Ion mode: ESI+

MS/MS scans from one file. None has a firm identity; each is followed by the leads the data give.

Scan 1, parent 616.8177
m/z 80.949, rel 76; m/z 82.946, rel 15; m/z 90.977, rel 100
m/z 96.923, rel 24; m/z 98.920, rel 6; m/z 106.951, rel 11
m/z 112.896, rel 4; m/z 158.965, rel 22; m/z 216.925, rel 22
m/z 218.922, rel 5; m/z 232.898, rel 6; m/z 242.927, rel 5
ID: Reads as inorganic or metal-containing ion. Confidence 0.80.

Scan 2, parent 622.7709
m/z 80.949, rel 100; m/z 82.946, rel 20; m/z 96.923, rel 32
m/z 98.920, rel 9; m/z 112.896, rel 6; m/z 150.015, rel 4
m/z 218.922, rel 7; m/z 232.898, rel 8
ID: Reads as inorganic or metal-containing ion. Confidence 0.65.

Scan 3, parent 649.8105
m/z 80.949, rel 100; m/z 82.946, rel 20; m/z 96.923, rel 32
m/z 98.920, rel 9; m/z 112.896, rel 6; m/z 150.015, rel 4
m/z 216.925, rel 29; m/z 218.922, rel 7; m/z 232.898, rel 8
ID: Reads as inorganic or metal-containing ion. Confidence 0.65.

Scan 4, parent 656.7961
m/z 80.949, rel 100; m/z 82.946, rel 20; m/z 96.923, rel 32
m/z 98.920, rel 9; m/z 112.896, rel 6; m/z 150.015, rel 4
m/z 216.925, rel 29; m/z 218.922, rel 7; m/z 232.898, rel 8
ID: Reads as inorganic or metal-containing ion. Confidence 0.65.

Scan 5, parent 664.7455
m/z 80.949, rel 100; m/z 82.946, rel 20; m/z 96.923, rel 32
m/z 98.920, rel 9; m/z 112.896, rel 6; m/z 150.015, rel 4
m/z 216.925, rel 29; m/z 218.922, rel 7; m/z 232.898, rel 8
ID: Reads as inorganic or metal-containing ion. Confidence 0.80.

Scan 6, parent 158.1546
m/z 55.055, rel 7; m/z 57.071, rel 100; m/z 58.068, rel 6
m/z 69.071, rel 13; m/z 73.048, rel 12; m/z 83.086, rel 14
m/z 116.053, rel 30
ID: Tentative composition C9H20NO+. Confidence 0.69.
Peaks:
- 55.055 C4H7+ (loss of C5H13NO)
- 57.071 C4H9+ (loss of C5H11NO)
- 69.071 C5H9+ (loss of C4H11NO)
- 83.086 C6H11+ (loss of C3H9NO)

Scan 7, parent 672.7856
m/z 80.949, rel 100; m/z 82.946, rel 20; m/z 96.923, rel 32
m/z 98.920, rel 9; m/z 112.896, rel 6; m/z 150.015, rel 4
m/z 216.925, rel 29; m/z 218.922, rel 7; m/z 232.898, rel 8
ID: Reads as inorganic or metal-containing ion. Confidence 0.65.

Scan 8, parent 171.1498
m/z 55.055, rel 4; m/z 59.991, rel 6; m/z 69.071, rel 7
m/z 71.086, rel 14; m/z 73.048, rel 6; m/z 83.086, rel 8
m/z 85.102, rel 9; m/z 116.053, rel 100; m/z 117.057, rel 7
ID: Tentative composition C9H19N2O+. The call may need more than this one scan. Much of the strong signal is not assigned to this ion.

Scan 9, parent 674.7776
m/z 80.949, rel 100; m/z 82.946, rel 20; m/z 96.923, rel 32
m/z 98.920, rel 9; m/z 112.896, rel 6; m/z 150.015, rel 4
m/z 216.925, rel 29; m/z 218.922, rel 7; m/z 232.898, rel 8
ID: Reads as inorganic or metal-containing ion. Confidence 0.65.

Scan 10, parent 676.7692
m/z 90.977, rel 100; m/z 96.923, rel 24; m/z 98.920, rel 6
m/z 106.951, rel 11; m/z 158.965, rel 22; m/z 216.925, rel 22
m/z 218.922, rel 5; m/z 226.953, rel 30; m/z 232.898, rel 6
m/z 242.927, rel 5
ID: Reads as inorganic or metal-containing ion. Confidence 0.65.

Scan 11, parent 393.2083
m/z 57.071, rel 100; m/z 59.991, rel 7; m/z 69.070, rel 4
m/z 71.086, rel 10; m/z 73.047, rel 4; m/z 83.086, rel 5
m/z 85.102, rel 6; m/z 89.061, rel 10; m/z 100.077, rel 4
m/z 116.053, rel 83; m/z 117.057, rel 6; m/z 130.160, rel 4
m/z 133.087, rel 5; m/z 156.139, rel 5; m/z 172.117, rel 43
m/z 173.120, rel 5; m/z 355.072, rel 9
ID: Ion C18H37N2OS3+, likely [M+H]+ of C18H36N2OS3; structure open. Confidence 0.85.
Structure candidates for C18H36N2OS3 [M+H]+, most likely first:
- CCCCN(CCCC)C(=O)SSC(=S)N(CCCC)CCCC (in silico): 0.16
- CCCCN(CCCC)C(=S)S(=O)C(=S)N(CCCC)CCCC (in silico): 0.03
- not listed: 0.81
Peaks:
- 57.071 C4H9+
- 59.991 CH2NS+
- 69.070 C5H9+
- 71.086 C5H11+
- 83.086 C6H11+
- 85.102 C6H13+
- 100.077 C5H10NO+
- 116.053 C5H10NS+
- 130.160 C8H20N+

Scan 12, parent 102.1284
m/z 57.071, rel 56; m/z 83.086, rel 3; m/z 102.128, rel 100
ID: Tentative composition C6H16N+. Confidence 0.89.
Peaks:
- 57.071 C4H9+ (loss of C2H7N)
- 102.128 precursor

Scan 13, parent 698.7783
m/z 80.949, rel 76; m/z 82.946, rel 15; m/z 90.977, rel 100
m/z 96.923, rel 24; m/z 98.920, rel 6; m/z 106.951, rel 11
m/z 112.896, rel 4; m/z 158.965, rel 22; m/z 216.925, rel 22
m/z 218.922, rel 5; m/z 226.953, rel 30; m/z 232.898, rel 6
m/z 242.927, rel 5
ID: Reads as inorganic or metal-containing ion. Confidence 0.65.

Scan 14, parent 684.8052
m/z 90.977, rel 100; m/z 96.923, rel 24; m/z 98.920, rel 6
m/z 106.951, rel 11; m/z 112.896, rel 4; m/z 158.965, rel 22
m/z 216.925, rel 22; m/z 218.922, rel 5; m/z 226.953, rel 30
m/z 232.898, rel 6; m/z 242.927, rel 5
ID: Reads as inorganic or metal-containing ion. Confidence 0.65.

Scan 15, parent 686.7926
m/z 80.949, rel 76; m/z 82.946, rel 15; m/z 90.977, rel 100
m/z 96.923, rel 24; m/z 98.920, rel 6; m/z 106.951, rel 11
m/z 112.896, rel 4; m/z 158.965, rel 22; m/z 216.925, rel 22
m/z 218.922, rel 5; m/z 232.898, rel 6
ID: Reads as inorganic or metal-containing ion. Confidence 0.65.

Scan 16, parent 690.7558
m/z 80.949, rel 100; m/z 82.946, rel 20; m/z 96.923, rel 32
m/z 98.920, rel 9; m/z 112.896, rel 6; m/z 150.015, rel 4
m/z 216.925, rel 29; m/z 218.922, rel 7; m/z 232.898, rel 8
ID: Reads as inorganic or metal-containing ion. Confidence 0.65.

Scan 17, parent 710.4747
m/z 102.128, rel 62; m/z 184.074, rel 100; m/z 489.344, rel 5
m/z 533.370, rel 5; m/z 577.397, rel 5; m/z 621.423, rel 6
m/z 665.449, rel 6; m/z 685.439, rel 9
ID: Tentative composition C39H69NO8P+.
Peaks:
- 102.128 C6H16N+
- 184.074 C5H15NO4P+

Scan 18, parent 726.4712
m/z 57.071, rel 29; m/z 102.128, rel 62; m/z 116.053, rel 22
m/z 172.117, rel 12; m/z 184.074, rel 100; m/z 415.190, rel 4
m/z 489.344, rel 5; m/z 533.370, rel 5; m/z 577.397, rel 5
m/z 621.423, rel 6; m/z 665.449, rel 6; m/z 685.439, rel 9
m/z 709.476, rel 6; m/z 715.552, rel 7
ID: A weak lead: PS O-33:5, C39H68NO9P, [M+H]+. Confidence 0.57.
Peaks:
- 57.071 C4H9+
- 102.128 C6H16N+
- 184.074 C5H15NO4P+

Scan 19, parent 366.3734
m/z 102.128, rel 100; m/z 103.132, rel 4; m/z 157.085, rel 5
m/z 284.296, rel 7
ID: Tentative composition C24H48NO+. Confidence 0.65.
Peaks:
- 102.128 C6H16N+
- 284.296 C18H38NO+ (loss of C6H10)

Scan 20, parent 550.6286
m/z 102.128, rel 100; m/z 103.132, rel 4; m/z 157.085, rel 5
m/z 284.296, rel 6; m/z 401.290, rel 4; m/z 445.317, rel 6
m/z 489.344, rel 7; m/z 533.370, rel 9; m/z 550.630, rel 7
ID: Tentative composition C38H80N+. Confidence 0.72.
Peaks:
- 102.128 C6H16N+
- 550.630 precursor

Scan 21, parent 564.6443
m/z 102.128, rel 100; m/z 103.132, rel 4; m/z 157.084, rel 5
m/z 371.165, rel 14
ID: Tentative composition C39H82N+. Confidence 0.65.
Peaks:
- 102.128 C6H16N+

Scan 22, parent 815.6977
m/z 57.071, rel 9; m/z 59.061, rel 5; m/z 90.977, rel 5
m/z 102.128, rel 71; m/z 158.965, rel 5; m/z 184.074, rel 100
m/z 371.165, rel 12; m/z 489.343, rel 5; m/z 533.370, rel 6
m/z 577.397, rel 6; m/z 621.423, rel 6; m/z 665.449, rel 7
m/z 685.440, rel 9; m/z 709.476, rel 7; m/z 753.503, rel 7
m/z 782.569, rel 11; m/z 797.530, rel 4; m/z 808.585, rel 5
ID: Probably SM 42:1;O2, C47H95N2O6P, as [M+H]+. Confidence 0.74.
Peaks:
- 57.071 C4H9+
- 59.061 C2H7N2+
- 102.128 C6H16N+
- 184.074 C5H15NO4P+
- 533.370 C27H54N2O6P+

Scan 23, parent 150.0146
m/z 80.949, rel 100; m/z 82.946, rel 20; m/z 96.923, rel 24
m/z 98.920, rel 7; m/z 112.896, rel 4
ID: Reads as inorganic or metal-containing ion. Confidence 0.80.

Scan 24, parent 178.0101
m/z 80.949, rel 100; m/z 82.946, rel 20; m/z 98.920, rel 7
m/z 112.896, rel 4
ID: Reads as inorganic or metal-containing ion. Confidence 0.65.

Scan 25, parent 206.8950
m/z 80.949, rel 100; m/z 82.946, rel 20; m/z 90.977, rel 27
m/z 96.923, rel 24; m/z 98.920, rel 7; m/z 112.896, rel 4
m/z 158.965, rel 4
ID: Reads as inorganic or metal-containing ion. Confidence 0.80.
